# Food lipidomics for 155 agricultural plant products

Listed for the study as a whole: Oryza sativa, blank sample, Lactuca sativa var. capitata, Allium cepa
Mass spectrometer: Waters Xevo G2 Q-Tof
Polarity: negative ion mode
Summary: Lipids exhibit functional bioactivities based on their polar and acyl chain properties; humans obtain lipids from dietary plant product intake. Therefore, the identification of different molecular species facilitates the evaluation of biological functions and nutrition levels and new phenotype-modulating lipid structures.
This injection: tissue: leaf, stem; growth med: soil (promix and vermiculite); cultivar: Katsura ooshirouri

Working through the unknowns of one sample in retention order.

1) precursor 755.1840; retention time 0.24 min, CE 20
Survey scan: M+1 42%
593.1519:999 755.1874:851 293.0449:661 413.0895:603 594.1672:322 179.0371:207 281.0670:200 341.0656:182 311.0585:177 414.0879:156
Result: [M-H]- of C36H36O18; a weak lead is O=C(C=Cc1ccc(O)c(O)c1)OCC1OC(OC2C(c3c(O)cc4oc(-c5ccc(O)cc5)cc(=O)c4c3O)OC(CO)C(O)C2O)C(O)C(O)C1O or something close to it. Class: Flavonoids. Estimated probability 0.52.
Possible structures for C36H36O18 [M-H]- (probability): O=C(C=Cc1ccc(O)c(O)c1)OCC1OC(OC2C(c3c(O)cc4oc(-c5ccc(O)cc5)cc(=O)c4c3O)OC(CO)C(O)C2O)C(O)C(O)C1O, p=0.19; O=C(C=Cc1ccc(O)c(O)c1)OCC1OC(OC2C(c3c(O)cc(O)c4c(=O)cc(-c5ccc(O)cc5)oc34)OC(CO)C(O)C2O)C(O)C(O)C1O (in silico), p=0.07; none of these, p=0.74
Assigned peaks: 281.0670 = C13H13O7-; 293.0449 = C17H9O5-; 341.0656 = C18H13O7-; 413.0895 = C21H17O9-; 593.1519 = C27H29O15-; 755.1874 = precursor

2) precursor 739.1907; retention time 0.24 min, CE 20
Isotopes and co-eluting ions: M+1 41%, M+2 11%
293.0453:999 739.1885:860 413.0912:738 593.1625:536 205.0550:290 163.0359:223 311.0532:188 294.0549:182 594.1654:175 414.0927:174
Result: [M-H]- of C36H36O17; probably Isovitexin 2''-(6'''-p-coumaroylglucoside), O=C(C=Cc1ccc(O)cc1)OCC1OC(OC2C(c3c(O)cc4oc(-c5ccc(O)cc5)cc(=O)c4c3O)OC(CO)C(O)C2O)C(O)C(O)C1O or a near isomer. Class: Flavonoids. Estimated probability 0.84.
Possible structures for C36H36O17 [M-H]- (probability): Isovitexin 2''-(6'''-p-coumaroylglucoside), O=C(C=Cc1ccc(O)cc1)OCC1OC(OC2C(c3c(O)cc4oc(-c5ccc(O)cc5)cc(=O)c4c3O)OC(CO)C(O)C2O)C(O)C(O)C1O, p=0.30; O=C(C=Cc1ccc(O)cc1)OCC1OC(OC2C(c3c(O)cc(O)c4c(=O)cc(-c5ccc(O)cc5)oc34)OC(CO)C(O)C2O)C(O)C(O)C1O (in silico), p=0.12; none of these, p=0.58
Assigned peaks: 293.0453 = C17H9O5-; 413.0912 = C14H21O14-; 593.1625 = C31H29O12-; 739.1885 = precursor

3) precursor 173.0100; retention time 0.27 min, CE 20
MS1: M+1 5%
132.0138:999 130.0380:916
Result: Tentative composition C6H5O6-. This scan alone may not settle the call. Much of the strong signal is not assigned to this ion.

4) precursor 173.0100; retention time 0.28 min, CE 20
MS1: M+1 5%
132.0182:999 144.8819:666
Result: Tentative composition C6H5O6-. This scan alone may not settle the call. Much of the strong signal is not assigned to this ion.

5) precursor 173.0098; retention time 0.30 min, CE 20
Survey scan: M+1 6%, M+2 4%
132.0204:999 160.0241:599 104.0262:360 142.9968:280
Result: Tentative composition C6H5O6-. Much of the strong signal is not assigned to this ion.

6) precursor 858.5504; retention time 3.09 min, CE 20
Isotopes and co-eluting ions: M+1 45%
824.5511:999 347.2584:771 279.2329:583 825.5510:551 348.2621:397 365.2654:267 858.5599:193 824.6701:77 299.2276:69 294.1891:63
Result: Tentative composition C45H81NO12P-. This scan alone may not settle the call.

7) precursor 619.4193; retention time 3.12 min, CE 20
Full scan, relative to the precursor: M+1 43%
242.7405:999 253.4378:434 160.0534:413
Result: The ion is C36H59O8-. This scan alone may not settle the call. Much of the strong signal is not assigned to this ion.

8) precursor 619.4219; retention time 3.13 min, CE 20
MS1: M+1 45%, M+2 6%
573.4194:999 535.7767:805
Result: The ion is C36H59O8-. This scan alone may not settle the call.

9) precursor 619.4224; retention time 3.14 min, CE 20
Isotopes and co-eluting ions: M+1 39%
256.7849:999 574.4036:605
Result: The ion is C36H59O8-. This scan alone may not settle the call. Much of the strong signal is not assigned to this ion.

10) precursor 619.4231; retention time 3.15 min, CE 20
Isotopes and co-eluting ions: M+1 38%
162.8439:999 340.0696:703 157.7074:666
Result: The ion is C36H59O8-. This scan alone may not settle the call. Much of the strong signal is not assigned to this ion.

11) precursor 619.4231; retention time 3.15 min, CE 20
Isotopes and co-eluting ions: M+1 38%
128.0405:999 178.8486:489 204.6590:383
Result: The ion is C36H59O8-. This scan alone may not settle the call. Much of the strong signal is not assigned to this ion.

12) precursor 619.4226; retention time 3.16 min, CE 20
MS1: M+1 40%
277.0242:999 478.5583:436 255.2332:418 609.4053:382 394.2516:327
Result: The ion is C36H59O8-. This scan alone may not settle the call.

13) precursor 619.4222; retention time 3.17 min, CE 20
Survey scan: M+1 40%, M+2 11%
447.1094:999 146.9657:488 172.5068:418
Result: The ion is C36H59O8-. This scan alone may not settle the call. Much of the strong signal is not assigned to this ion.

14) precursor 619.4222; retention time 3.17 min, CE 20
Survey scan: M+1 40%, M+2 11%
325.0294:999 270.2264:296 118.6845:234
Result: The ion is C36H59O8-. This scan alone may not settle the call.

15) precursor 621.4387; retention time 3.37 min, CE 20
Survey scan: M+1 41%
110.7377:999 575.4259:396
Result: The ion is C36H61O8-. This scan alone may not settle the call. Much of the strong signal is not assigned to this ion.

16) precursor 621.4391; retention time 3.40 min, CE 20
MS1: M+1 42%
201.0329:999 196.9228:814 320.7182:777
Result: Tentative composition C36H61O8-. This scan alone may not settle the call. Much of the strong signal is not assigned to this ion.

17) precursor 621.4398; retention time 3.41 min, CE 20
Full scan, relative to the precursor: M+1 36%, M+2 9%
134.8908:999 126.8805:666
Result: The ion is C36H61O8-. This scan alone may not settle the call. Much of the strong signal is not assigned to this ion.

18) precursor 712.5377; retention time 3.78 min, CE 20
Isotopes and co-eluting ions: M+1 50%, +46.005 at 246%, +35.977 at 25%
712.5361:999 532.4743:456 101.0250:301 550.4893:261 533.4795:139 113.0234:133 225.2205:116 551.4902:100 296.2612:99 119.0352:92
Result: A weak lead: HexCer 34:2;O3, C40H75NO9, [M-H]-. Estimated probability 0.54.
Assigned peaks: 101.0250 = C4H5O3-; 113.0234 = C5H5O3-; 119.0352 = C4H7O4-; 532.4743 = C34H62NO3-; 712.5361 = precursor

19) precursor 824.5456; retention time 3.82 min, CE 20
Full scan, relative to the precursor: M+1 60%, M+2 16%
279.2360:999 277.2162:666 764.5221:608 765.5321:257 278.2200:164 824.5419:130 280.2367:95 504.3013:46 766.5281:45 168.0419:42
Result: The ion is C45H79NO10P-. Class: Glycerophospholipids. Estimated probability 1.00.
Assigned peaks: 168.0419 = C4H11NO4P-; 277.2162 = C18H29O2-; 764.5221 = C43H75NO8P- (loss of C2H4O2); 765.5321 = C43H76NO8P-•; 824.5419 = precursor

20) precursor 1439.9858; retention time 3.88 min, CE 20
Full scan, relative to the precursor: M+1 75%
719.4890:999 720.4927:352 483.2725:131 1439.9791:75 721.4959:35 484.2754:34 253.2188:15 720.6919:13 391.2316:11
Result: The ion is C76H145O20P2-. Another ion of the same compound would help confirm this. Much of the strong signal is not assigned to this ion.

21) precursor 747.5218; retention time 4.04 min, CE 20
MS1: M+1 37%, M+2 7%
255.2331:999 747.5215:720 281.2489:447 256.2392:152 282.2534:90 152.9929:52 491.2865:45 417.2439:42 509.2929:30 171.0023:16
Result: Tentative composition C40H76O10P-.
Assigned peaks: 255.2331 = C16H31O2-; 281.2489 = C18H33O2-; 747.5215 = precursor

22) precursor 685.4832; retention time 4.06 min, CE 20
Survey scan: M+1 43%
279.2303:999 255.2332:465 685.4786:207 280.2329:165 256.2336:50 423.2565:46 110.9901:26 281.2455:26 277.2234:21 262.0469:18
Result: The ion is C38H70O8P-. This scan alone may not settle the call.

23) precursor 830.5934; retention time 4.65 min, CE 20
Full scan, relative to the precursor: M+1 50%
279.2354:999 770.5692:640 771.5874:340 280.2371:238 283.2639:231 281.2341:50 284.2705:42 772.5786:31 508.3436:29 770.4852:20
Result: The ion is C45H85NO10P-. This scan alone may not settle the call.

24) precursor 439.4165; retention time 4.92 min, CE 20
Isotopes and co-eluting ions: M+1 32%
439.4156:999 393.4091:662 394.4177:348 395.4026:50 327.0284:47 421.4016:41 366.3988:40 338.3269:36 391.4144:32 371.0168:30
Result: The ion is C28H55O3-. This scan alone may not settle the call. Estimated probability 0.91.
Assigned peaks: 393.4091 = C27H53O- (loss of CH2O2); 439.4156 = precursor

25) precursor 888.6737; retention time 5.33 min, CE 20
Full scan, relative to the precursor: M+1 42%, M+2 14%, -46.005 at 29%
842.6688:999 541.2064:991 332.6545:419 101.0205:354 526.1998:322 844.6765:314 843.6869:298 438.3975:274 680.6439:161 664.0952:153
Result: Tentative composition C49H95NO10P-. Much of the strong signal is not assigned to this ion.

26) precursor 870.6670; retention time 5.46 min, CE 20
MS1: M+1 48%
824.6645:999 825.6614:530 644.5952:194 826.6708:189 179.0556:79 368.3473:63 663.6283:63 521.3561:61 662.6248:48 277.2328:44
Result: C49H92NO11-; most likely C48H91NO9 as [M+HCOO]-. No structure assigned. Class: Sphingolipids. Estimated probability 0.97.
Assigned peaks: 179.0556 = C6H11O6-; 662.6248 = C46H80NO-; 663.6283 = C43H83O4-; 824.6645 = C48H90NO9- (loss of CH2O2)

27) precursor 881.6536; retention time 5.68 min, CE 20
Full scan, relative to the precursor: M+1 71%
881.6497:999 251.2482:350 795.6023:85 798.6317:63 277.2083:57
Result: Tentative composition C54H89O9-. This scan alone may not settle the call.

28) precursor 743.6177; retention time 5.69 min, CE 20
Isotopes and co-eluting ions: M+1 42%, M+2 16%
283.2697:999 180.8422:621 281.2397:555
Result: Tentative composition C47H83O6-. This scan alone may not settle the call. Much of the strong signal is not assigned to this ion.

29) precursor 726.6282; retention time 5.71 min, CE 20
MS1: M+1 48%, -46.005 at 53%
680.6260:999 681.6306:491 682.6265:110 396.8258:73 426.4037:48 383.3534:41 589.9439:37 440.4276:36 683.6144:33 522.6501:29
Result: The ion is C43H84NO7-. This scan alone may not settle the call.

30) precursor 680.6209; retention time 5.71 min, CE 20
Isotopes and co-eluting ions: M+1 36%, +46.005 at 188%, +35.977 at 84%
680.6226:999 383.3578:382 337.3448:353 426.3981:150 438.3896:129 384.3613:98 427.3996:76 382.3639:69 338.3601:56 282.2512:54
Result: The ion is C42H82NO5-. This scan alone may not settle the call.

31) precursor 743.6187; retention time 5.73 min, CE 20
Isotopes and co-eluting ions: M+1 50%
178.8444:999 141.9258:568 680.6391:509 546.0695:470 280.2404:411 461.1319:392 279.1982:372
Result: Tentative composition C47H83O6-. This scan alone may not settle the call. Much of the strong signal is not assigned to this ion.

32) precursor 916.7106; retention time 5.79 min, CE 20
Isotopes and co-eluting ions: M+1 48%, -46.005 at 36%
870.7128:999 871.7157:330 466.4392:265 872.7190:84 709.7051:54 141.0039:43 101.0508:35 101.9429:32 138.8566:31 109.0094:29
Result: The ion is C51H98NO12-.

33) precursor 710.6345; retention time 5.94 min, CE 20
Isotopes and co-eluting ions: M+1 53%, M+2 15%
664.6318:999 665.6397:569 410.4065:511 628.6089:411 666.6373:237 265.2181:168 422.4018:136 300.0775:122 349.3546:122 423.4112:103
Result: The ion is C43H84NO6-. This scan alone may not settle the call.

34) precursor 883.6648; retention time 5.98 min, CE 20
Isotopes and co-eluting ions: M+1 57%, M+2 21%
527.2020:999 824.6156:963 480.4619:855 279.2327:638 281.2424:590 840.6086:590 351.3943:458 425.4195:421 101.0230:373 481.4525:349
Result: Tentative composition C54H91O9-. This scan alone may not settle the call.
